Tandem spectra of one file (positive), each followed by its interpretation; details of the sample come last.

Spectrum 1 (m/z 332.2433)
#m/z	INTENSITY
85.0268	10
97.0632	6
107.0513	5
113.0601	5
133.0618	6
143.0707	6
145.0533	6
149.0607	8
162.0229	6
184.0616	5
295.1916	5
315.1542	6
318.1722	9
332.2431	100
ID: Tentative composition C17H34NO5+. A better scan would help confirm this. Retention 221 s.

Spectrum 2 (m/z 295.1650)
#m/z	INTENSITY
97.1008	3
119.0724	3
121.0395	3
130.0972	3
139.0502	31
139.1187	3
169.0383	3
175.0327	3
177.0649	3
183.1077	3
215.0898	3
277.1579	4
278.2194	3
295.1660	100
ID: Ion C15H23N2O4+, likely [M+H]+ of C15H22N2O4; structure open. A better scan would help confirm this. Estimated probability 0.82. Retention 186 s.
Peak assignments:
  295.1660 = C15H23N2O4+ (precursor)
  277.1579 = C15H21N2O3+ (H2O lost)
  177.0649 = C9H9N2O2+
  139.0502 = C6H7N2O2+
  121.0395 = C6H5N2O+
  97.1008 = C7H13+

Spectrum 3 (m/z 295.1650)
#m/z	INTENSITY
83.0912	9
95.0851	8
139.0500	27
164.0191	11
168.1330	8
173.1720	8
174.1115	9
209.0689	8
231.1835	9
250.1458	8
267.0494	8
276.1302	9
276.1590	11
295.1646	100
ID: Ion formula C15H23N2O4+; adduct and structure open. A better scan would help confirm this. Retention 183 s.

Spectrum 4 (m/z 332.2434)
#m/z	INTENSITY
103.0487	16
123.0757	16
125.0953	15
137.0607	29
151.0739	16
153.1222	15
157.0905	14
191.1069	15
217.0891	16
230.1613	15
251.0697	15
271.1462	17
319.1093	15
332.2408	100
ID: Tentative composition C17H34NO5+. A better scan would help confirm this. Retention 224 s.

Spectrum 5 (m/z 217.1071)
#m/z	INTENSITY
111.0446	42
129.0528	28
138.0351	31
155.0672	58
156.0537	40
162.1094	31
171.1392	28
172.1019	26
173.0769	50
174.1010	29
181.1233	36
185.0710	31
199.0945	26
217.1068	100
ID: Tentative composition C10H17O5+. This ion alone may not settle the call. Some main peaks are unassigned, so the spectrum may be mixed. Retention 189 s.

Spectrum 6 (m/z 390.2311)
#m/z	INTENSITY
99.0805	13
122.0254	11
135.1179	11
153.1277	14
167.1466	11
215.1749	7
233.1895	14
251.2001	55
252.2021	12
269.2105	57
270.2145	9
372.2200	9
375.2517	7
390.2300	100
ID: Tentative composition C19H36NO5S+. Estimated probability 0.60. Retention 239 s.
Peak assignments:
  390.2300 = C19H36NO5S+ (precursor)
  372.2200 = C19H34NO4S+ (H2O lost)
  269.2105 = C16H29O3+
  251.2001 = C16H27O2+
  233.1895 = C16H25O+
  153.1277 = C10H17O+
  135.1179 = C10H15+
  99.0805 = C6H11O+

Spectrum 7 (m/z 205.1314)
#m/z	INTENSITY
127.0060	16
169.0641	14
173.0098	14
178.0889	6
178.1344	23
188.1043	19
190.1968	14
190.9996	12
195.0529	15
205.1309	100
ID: Tentative composition C10H18N2NaO+. A better scan would help confirm this. Retention 196 s.

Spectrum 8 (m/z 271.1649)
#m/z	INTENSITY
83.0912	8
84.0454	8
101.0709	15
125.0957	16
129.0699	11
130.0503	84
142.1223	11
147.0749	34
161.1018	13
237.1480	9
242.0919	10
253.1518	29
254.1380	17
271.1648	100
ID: Ion C13H23N2O4+, likely [M+H]+ of C13H22N2O4; structure open. Estimated probability 0.89. Retention 190 s.
Peak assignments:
  271.1648 = C13H23N2O4+ (precursor)
  254.1380 = C13H20NO4+ (NH3 lost)
  147.0749 = C5H11N2O3+
  142.1223 = C8H16NO+
  130.0503 = C5H8NO3+
  129.0699 = C10H9+
  125.0957 = C8H13O+
  101.0709 = C4H9N2O+
  84.0454 = C4H6NO+

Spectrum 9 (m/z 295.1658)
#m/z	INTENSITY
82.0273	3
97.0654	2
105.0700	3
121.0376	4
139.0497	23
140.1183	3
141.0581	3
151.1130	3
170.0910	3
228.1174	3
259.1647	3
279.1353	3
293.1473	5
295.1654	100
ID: Ion C15H23N2O4+, likely [M+H]+ of C15H22N2O4; structure open. A better scan would help confirm this. Estimated probability 0.81. Retention 185 s.
Peak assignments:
  295.1654 = C15H23N2O4+ (precursor)
  279.1353 = C14H19N2O4+ (CH4 lost)
  151.1130 = C10H15O+
  139.0497 = C6H7N2O2+
  105.0700 = C8H9+
  97.0654 = C6H9O+
  82.0273 = C4H4NO+

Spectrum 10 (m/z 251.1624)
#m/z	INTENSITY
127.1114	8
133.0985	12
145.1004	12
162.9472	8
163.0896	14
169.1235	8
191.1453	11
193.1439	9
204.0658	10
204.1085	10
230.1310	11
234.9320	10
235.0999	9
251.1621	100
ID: Ion formula C15H23O3+; adduct and structure open. A better scan would help confirm this. Retention 234 s.

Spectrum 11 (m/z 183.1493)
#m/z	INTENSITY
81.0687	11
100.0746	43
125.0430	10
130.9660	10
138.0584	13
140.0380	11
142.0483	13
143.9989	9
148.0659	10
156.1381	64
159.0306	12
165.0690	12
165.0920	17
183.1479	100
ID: Tentative composition C10H19N2O+. Retention 194 s.

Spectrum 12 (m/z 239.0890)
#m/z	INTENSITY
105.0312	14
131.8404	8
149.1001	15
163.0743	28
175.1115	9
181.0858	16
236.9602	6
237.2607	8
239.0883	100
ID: Tentative composition C10H16NaO5+. This ion alone may not settle the call. Estimated probability 0.78. Retention 203 s.
Peak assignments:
  239.0883 = C10H16NaO5+ (precursor)
  181.0858 = C10H13O3+ (H3NaO2 lost)
  105.0312 = C5H6NaO+

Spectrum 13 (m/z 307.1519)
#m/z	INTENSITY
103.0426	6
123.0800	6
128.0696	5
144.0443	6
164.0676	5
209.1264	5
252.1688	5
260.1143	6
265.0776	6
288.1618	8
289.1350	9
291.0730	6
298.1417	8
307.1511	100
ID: Tentative composition C17H23O5+. A better scan would help confirm this. Retention 187 s.

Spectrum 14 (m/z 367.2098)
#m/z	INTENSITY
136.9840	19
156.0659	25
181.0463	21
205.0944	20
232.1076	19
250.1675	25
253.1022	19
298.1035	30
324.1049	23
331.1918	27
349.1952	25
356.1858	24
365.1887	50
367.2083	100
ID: Tentative composition C18H32NaO6+. This ion alone may not settle the call. Retention 193 s.

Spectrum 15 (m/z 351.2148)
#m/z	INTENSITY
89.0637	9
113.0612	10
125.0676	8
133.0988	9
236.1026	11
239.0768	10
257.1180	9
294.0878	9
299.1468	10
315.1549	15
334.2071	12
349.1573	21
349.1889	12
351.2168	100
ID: Tentative composition C20H31O5+. A better scan would help confirm this. Retention 203 s.

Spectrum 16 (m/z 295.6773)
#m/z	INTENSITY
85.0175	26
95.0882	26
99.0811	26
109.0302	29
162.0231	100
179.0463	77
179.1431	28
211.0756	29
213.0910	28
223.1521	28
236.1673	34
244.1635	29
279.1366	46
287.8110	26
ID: No formula scored well. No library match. Retention 207 s.

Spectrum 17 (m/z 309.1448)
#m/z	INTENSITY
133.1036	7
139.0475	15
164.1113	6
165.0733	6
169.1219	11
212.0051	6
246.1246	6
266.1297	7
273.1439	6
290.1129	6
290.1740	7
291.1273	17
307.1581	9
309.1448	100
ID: Tentative composition C15H21N2O5+. A better scan would help confirm this. Retention 181 s.

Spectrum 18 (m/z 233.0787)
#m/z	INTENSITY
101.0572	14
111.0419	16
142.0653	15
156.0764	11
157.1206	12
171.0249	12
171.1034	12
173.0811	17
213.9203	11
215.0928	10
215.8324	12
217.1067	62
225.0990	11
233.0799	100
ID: Tentative composition C11H14NaO4+. This ion alone may not settle the call. Retention 207 s.

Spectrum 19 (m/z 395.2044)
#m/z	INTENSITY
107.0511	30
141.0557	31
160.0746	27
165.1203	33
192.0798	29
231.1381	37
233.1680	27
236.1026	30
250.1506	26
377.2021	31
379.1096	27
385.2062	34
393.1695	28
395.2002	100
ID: Ion formula C19H32NaO7+; adduct and structure open. This ion alone may not settle the call. Some main peaks are unassigned, so the spectrum may be mixed. Retention 189 s.

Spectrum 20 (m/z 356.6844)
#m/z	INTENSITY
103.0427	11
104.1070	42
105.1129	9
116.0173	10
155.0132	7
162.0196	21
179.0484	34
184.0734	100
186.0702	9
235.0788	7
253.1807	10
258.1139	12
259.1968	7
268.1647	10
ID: By mass alone: 104.1070 C5H14NO+. Commonly read as 104.1070 (choline), though other structures fit. No formula scored well. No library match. Retention 224 s.

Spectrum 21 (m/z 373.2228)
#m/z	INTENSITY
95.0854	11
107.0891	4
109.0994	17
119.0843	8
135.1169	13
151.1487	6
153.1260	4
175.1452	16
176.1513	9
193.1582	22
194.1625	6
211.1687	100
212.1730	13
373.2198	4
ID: Tentatively CC1=C(CCC(C)OC2OC(CO)C(O)C(O)C2O)C(C)(C)CC(=O)C1 or a related isomer (C19H32O7, [M+H]+). Estimated probability 0.54. Retention 187 s.
Peak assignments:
  373.2198 = C19H33O7+ (precursor)
  211.1687 = C13H23O2+
  193.1582 = C13H21O+
  151.1487 = C11H19+
  135.1169 = C10H15+
  119.0843 = C9H11+
  109.0994 = C8H13+
  95.0854 = C7H11+
Possible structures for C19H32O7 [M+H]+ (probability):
  CC1=C(CCC(C)OC2OC(CO)C(O)C(O)C2O)C(C)(C)CC(=O)C1 (54%)
  other (46%)

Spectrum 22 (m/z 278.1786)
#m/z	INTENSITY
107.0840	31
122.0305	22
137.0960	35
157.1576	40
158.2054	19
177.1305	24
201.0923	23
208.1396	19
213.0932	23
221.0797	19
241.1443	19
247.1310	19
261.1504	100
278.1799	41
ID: Ion formula C13H28NO3S+; adduct and structure open. A better scan would help confirm this. Retention 221 s.

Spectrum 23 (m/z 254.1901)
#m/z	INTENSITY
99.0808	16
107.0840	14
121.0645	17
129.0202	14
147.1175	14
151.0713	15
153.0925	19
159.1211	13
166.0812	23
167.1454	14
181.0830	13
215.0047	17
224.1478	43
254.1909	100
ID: Tentative composition C18H24N+. A better scan would help confirm this. Some main peaks are unassigned, so the spectrum may be mixed. Retention 228 s.

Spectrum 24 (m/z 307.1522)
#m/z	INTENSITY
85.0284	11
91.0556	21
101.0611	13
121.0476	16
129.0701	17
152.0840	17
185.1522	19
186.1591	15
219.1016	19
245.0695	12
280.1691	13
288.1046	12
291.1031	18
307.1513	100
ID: Tentative composition C17H23O5+. A better scan would help confirm this. Retention 185 s.

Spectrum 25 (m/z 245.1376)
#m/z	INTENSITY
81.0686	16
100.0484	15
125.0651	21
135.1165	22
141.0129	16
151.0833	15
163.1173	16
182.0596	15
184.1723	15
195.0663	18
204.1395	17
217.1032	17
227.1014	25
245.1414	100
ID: Tentative composition C12H21O5+. A better scan would help confirm this. Some main peaks are unassigned, so the spectrum may be mixed. Retention 193 s.

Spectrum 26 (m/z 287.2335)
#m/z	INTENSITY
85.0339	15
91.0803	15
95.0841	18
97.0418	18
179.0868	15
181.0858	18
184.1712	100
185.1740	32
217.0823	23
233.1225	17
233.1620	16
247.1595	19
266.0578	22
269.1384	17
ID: Ion formula C15H31N2O3+; adduct and structure open. A better scan would help confirm this. Some main peaks are unassigned, so the spectrum may be mixed. Retention 198 s.

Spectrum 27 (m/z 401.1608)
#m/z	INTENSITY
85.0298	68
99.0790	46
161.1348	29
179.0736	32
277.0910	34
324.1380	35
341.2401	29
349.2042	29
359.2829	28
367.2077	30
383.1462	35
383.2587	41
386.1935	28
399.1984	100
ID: Tentative composition C22H25O7+. A better scan would help confirm this. Some main peaks are unassigned, so the spectrum may be mixed. Retention 220 s.

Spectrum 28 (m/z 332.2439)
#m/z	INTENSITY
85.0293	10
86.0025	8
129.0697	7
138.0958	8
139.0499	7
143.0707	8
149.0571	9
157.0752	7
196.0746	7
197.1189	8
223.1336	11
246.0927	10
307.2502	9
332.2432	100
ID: Ion formula C17H34NO5+; adduct and structure open. A better scan would help confirm this. Retention 222 s.

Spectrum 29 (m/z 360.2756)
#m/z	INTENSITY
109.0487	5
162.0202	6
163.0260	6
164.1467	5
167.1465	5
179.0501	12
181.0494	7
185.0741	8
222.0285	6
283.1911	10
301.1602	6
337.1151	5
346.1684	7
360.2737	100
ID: Ion formula C19H38NO5+; adduct and structure open. A better scan would help confirm this. Retention 226 s.

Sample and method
Species: Homo sapiens
Instrument: maXis
Preparation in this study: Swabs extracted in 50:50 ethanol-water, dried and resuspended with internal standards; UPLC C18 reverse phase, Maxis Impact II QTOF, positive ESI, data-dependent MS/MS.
This injection: method: reverse phase C18, positive ESI, Maxis Impact II; time: Week 8; material: skin swab, armpit; clinical group: healthy
Study: Lululemon clothes study
Tags: clothes, beauty
Accession: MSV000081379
